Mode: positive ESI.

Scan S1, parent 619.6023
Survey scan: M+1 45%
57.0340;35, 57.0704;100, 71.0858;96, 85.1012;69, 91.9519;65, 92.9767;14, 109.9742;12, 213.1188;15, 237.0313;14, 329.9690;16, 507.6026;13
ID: Formula candidates: C41H79O3+, score 0.61. If right, neutral C41H78O3, [M+H]+. Assuming C41H79O3+: assigned ions: 85.1012 C6H13+, 71.0858 C5H11+, 57.0704 C4H9+, 57.0340 C3H5O+. RT 992 s. Collision energy 27.5.

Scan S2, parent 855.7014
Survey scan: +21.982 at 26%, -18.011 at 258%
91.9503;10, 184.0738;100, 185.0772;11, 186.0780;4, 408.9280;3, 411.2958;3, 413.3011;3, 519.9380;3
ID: Likely the lipid PC O-42:3 (C50H96NO7P, [M+H]+). What was isolated is the M+1 isotope of that ion. Confidence 0.72. RT 992 s. Collision energy 27.5.

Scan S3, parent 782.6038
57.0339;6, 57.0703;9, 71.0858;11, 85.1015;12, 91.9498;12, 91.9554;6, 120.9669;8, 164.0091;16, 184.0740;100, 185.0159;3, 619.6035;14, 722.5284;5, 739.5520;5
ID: Ion formula probably C43H86NNaO7P+. Confidence 0.50. The spectrum may be mixed. RT 992 s. Collision energy 27.5.
Peaks:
m/z 57.0339 C3H5O+
m/z 57.0703 C4H9+
m/z 71.0858 C5H11+
m/z 85.1015 C6H13+
m/z 164.0091 C2H8NNaO4P+

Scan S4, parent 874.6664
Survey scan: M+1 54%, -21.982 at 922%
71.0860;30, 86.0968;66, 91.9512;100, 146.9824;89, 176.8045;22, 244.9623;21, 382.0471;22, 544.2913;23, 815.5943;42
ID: Ion formula probably C50H94NNaO7P+. A better scan would help confirm this. Confidence 0.76. RT 992 s. Collision energy 27.5.
Peaks:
m/z 71.0860 C5H11+
m/z 86.0968 C5H12N+
m/z 146.9824 C2H5NaO4P+
m/z 815.5943 C47H85NaO7P+

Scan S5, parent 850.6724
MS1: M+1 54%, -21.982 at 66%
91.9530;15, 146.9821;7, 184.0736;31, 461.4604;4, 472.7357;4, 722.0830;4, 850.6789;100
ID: Tentatively the lipid PC O-42:5 (C50H92NO7P, [M+H]+). A better scan would help confirm this. Confidence 0.67. RT 994 s. Collision energy 27.5.
Peaks:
m/z 184.0736 C5H15NO4P+
m/z 850.6789 C50H93NO7P+ (precursor)

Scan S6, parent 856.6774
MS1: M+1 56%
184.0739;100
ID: Ion formula probably C49H95NO8P+. Confidence 0.79. RT 994 s. Collision energy 27.5.
Peaks:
m/z 184.0739 C5H15NO4P+

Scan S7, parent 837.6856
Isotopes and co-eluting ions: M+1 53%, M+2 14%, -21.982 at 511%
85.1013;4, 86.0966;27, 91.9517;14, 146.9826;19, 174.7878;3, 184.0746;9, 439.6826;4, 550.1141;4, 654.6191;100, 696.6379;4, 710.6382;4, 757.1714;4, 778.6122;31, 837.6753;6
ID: Likely the lipid SM 42:1;O2 (C47H95N2O6P, [M+Na]+). Confidence 0.81. RT 994 s. Collision energy 27.5.
Peaks:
m/z 86.0966 C5H12N+
m/z 146.9826 C2H5NaO4P+
m/z 696.6379 C41H88NNaO3P+
m/z 778.6122 C44H86NNaO6P+
m/z 837.6753 C47H95N2NaO6P+ (precursor)

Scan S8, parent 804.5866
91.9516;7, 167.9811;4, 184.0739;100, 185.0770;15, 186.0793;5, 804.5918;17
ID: Composition C47H83NO7P+; not identified further. Class: Glycerophospholipids. A better scan would help confirm this. Confidence 0.95. The spectrum may be mixed. RT 995 s. Collision energy 27.5.
Peaks:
m/z 184.0739 C5H15NO4P+
m/z 804.5918 C47H83NO7P+ (precursor)

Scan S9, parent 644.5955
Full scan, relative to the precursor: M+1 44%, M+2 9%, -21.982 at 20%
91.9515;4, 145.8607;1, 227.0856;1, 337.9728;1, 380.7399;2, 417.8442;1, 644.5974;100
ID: Ion formula probably C40H79NNaO3+. Another ion of the same compound would help confirm this. RT 998 s. Collision energy 27.5.

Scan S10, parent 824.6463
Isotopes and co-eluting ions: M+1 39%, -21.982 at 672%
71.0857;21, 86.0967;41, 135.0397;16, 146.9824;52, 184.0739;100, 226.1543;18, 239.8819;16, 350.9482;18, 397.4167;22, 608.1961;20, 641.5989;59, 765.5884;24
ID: Ion formula probably C46H92NNaO7P+. Another ion of the same compound would help confirm this. Confidence 0.76. RT 998 s. Collision energy 27.5.
Peaks:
m/z 71.0857 C5H11+
m/z 86.0967 C5H12N+
m/z 146.9824 C2H5NaO4P+

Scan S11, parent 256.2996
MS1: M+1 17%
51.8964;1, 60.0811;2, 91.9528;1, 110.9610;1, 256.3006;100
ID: Composition C17H38N+; not identified further. RT 998 s. Collision energy 27.5.

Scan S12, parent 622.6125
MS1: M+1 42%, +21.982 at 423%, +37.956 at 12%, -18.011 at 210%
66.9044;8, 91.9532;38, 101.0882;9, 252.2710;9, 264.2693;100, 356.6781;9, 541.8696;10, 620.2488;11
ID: Likely the lipid Cer 40:1;O2 (C40H79NO3, [M+H]+). Confidence 0.76. RT 1000 s. Collision energy 27.5.
Peaks:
m/z 252.2710 C17H34N+
m/z 264.2693 C18H34N+

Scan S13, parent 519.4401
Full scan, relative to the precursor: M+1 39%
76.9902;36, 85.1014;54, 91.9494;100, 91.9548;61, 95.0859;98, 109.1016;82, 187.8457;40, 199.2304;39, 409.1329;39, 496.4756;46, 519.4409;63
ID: Ion formula probably C33H59O4+. A better scan would help confirm this. Much of the strong signal is not assigned to this ion. RT 1001 s. Collision energy 27.5.

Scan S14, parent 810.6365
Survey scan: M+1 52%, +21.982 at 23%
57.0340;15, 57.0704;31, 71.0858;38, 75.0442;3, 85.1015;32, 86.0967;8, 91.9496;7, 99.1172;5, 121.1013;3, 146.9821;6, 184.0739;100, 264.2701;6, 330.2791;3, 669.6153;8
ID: Ion formula probably C47H89NO7P+. Class: Glycerophospholipids. Confidence 0.72. RT 1003 s. Collision energy 27.5.
Peaks:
m/z 57.0340 C3H5O+
m/z 57.0704 C4H9+
m/z 71.0858 C5H11+
m/z 85.1015 C6H13+
m/z 86.0967 C5H12N+
m/z 99.1172 C7H15+
m/z 184.0739 C5H15NO4P+
m/z 264.2701 C18H34N+

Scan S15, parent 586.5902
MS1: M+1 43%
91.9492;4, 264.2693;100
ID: Ion C40H76NO+, likely [M+H-2H2O]+ of C40H79NO3; structure open. A better scan would help confirm this. Confidence 0.80. RT 1004 s. Collision energy 27.5.
Peaks:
m/z 264.2693 C18H34N+

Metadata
Sample origin: Mus musculus
Acquired on: Thermo Q Exactive Orbitrap
Medium: high-fat diet
Treatment: vehicle
Material: blood plasma
Run details: diet: HFD; sample source: Plasma; chromatography: Reversed phase; Thermo Acclaim C30 (150 x 2.1mm,3um)
Dataset: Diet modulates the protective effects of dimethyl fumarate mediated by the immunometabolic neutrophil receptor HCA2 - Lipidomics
